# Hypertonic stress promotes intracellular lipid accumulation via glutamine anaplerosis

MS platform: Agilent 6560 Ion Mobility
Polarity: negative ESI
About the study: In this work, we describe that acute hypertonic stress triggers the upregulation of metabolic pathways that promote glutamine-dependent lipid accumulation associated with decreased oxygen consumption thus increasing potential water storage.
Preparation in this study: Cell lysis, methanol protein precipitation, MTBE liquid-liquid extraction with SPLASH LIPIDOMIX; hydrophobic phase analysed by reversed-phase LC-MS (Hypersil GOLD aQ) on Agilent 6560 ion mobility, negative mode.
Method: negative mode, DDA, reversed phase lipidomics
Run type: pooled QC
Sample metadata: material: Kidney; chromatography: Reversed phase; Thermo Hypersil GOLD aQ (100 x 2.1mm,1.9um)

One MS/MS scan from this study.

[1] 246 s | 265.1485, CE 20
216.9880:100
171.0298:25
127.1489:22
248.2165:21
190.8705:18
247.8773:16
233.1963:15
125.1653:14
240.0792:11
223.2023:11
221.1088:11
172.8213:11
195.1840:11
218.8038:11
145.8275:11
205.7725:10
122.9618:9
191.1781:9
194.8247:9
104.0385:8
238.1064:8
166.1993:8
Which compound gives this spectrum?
Not annotated.
